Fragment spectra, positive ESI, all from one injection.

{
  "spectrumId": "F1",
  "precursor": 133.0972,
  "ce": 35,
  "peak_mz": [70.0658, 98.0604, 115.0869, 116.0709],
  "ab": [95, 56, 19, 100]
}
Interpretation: Likely formula C5H12N2O2 ([M+H]+, ion C5H13N2O2+). Estimated probability 0.74. tR 16.2 min.
Candidates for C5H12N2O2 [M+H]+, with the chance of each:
Ornithine, NCCCC(N)C(=O)O (0.17)
2,4-diaminopentanoic acid, CC(N)CC(N)C(=O)O (0.04)
not listed (0.79)
Annotated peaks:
70.0658 C4H8N+
98.0604 C5H8NO+
115.0869 C5H11N2O+
116.0709 C5H10NO2+

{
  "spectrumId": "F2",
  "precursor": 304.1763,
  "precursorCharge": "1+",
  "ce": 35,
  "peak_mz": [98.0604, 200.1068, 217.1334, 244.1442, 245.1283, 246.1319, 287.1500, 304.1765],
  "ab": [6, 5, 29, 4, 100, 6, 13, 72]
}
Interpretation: Likely N=C(N)NCCCC1NC(=O)C(Cc2ccccc2)NC1=O or a close isomer (C15H21N5O2, [M+H]+). Class: Carboxylic acids and derivatives. Estimated probability 0.76. tR 16.2 min.
Candidates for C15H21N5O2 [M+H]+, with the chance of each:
N=C(N)NCCCC1NC(=O)C(Cc2ccccc2)NC1=O (0.76)
not listed (0.24)
Annotated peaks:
98.0604 C5H8NO+
200.1068 C13H14NO+
217.1334 C13H17N2O+
244.1442 C14H18N3O+
245.1283 C14H17N2O2+
287.1500 C15H19N4O2+
304.1765 C15H22N5O2+ (precursor)

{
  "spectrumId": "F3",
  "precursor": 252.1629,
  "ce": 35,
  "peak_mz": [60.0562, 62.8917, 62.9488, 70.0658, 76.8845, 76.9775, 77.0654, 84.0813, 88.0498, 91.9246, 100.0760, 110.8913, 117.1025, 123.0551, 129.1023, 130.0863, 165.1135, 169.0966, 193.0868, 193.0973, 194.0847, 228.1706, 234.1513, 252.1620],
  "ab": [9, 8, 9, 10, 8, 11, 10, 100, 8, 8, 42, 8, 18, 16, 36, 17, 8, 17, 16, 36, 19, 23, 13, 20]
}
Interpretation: No confident formula. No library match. tR 16.2 min.

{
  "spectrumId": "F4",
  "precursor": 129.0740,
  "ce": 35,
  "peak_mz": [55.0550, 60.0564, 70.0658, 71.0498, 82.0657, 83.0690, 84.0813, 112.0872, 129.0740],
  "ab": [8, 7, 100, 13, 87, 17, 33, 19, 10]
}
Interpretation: Likely formula C6H9NO2 ([M+H]+, ion C6H10NO2+). What was isolated is the M+1 isotope of that ion. Estimated probability 0.72. The spectrum may be mixed. tR 16.3 min.

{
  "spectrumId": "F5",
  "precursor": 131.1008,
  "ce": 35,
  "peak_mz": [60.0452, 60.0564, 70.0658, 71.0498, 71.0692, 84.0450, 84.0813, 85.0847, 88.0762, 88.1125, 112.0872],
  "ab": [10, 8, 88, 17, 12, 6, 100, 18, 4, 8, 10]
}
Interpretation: Ion formula C5H12N3O+; adduct and structure open. What was isolated is the M+1 isotope of that ion. The spectrum may be mixed. tR 16.3 min.

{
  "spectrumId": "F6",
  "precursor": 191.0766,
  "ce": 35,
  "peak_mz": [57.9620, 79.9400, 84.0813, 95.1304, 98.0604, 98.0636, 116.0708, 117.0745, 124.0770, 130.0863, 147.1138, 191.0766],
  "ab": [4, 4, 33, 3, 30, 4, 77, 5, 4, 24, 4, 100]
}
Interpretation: No confident formula. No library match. tR 16.2 min.

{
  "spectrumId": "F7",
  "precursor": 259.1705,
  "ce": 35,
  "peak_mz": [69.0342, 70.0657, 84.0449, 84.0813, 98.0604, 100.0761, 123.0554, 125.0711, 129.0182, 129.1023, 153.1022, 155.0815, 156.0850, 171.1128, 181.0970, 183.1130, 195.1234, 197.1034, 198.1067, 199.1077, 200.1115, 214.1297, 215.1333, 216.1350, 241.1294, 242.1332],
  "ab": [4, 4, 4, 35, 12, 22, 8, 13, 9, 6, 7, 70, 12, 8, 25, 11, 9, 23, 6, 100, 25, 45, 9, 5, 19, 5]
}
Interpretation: By mass alone: 84.0813 C5H10N+. Commonly read as 84.0813 (lysine or pipecolate immonium), though other structures fit. No confident formula. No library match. tR 16.2 min.

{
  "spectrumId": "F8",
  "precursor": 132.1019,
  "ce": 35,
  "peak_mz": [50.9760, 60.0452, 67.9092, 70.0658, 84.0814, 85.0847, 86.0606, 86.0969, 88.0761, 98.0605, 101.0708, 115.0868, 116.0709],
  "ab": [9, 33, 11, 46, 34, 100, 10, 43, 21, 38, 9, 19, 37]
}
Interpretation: Likely formula C6H13NO2 ([M+H]+, ion C6H14NO2+). Estimated probability 0.97. tR 16.2 min.
Candidates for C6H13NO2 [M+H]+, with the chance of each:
Leucine, CC(C)CC(N)C(=O)O (0.22)
Isoleucine, CCC(C)C(N)C(=O)O (0.06)
N-Methylvaline, CNC(C(=O)O)C(C)C (0.03)
not listed (0.69)
Annotated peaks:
60.0452 C2H6NO+
70.0658 C4H8N+
84.0814 C5H10N+
86.0606 C4H8NO+
86.0969 C5H12N+
88.0761 C4H10NO+
98.0605 C5H8NO+
116.0709 C5H10NO2+

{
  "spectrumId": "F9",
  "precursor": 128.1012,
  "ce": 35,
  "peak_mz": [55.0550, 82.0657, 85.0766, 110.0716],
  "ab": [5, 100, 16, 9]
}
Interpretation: Ion formula C5H11N4+; adduct and structure open. What was isolated is the M+1 isotope of that ion. The spectrum may be mixed. tR 16.3 min.

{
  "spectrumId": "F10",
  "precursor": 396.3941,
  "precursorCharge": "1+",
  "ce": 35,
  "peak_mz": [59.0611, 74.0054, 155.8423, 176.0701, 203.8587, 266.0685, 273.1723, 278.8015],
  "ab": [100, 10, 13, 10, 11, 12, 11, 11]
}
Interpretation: Tentative composition C24H50N3O+. Another ion of the same compound would help confirm this. Estimated probability 0.85. tR 16.2 min.
Annotated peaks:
59.0611 C2H7N2+

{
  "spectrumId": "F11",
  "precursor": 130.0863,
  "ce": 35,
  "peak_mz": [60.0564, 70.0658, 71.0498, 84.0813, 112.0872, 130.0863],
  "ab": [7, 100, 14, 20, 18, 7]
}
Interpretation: Likely formula C6H11NO2 ([M+H]+, ion C6H12NO2+). Estimated probability 0.86. The spectrum may be mixed. tR 16.4 min.
Annotated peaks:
70.0658 C4H8N+
71.0498 C4H7O+
84.0813 C5H10N+
130.0863 C6H12NO2+ (precursor)

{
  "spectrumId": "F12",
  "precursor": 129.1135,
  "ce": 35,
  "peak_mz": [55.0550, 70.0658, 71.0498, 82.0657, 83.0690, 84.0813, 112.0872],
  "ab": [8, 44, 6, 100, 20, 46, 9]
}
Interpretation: Ion formula C5H13N4+; adduct and structure open. The spectrum may be mixed. tR 16.3 min.

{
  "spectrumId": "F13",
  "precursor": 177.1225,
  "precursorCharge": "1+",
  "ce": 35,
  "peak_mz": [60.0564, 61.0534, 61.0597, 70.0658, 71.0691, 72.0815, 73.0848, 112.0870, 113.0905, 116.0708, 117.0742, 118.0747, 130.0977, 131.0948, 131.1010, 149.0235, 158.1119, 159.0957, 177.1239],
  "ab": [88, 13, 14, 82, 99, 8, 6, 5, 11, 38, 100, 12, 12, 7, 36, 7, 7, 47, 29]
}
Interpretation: By mass alone: 130.0977 C5H12N3O+, 116.0708 C5H10NO2+, 72.0815 C4H10N+, 70.0658 C4H8N+. Commonly read as 70.0658 (proline immonium), though other structures fit. No confident formula. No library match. tR 16.3 min.

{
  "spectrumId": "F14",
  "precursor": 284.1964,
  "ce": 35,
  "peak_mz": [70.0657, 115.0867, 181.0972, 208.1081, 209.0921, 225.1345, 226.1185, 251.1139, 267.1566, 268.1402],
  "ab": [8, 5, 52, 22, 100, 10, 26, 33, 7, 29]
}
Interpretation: By mass alone: 115.0867 C5H11N2O+, 70.0657 C4H8N+. No confident formula. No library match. tR 16.3 min.

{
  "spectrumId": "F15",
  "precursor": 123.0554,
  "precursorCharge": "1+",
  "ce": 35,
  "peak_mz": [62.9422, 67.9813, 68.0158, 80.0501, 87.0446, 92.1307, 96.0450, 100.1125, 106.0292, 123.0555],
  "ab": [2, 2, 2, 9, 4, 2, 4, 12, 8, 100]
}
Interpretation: Ion formula C6H7N2O+; adduct and structure open. tR 16.2 min.

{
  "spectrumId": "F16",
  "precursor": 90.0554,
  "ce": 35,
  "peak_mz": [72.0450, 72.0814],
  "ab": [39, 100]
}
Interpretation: Ion formula C3H8NO2+; adduct and structure open. tR 16.2 min.

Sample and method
Organism or sample type: Bacteroides fragilis
MS platform: Thermo Q-Exactive HF
Study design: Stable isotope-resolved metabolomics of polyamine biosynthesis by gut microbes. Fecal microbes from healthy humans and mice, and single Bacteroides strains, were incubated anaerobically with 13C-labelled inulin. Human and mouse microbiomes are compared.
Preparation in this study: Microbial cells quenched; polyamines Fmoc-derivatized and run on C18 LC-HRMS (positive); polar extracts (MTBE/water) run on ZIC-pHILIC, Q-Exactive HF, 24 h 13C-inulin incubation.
Method: HILIC-HRMS
Treatment: 13C-labelled inulin tracer
Strain: ATCC 25285
Material: microbial cells
Time: 24 h
Project: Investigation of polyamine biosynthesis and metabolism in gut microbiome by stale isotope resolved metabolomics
